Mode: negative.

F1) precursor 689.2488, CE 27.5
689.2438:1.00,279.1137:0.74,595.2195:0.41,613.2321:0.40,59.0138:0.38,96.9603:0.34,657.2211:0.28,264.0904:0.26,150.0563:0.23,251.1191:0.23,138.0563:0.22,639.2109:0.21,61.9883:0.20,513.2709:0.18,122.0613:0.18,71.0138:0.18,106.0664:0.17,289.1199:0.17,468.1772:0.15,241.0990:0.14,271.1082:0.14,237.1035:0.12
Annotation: Small ions: 138.0563 C7H8NO2-, 122.0613 C7H8NO-, 106.0664 C7H8N-, 71.0138 C3H3O2-, 59.0138 C2H3O2-.

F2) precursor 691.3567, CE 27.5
293.2122:1.00 [C18H29O3-],415.1458:0.26 [C15H27O13-],397.1353:0.23 [C15H25O12-],59.0138:0.17 [C2H3O2-],71.0138:0.15 [C3H3O2-],89.0245:0.12 [C3H5O3-],294.2157:0.11,101.0245:0.10 [C4H5O3-],195.1392:0.07 [C12H19O2-],223.1338:0.05 [C13H19O3-],113.0246:0.05 [C5H5O3-],275.2016:0.04 [C18H27O2-],85.0296:0.04,87.0088:0.04,125.0246:0.04,119.0351:0.03,61.9883:0.03,235.0819:0.03,179.0562:0.03,416.1495:0.03,691.3566:0.02 [C33H55O15- (precursor)],73.0296:0.02
Annotation: Ion formula probably C33H55O15-. (p = 0.80).

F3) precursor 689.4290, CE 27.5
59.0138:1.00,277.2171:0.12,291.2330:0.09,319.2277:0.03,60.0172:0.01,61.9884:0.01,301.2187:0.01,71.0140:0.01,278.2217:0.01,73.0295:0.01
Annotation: Small ions: 59.0138 C2H3O2-. Candidate ion formulas, none certain: C38H62N2O7P-, score 0.15.

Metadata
Source given for the study: Pithecellobium dulce
Acquired on: Q Exactive
Data set: Reference metabolome of Pithecellobium dulce, several tissues, redundant spectra removed
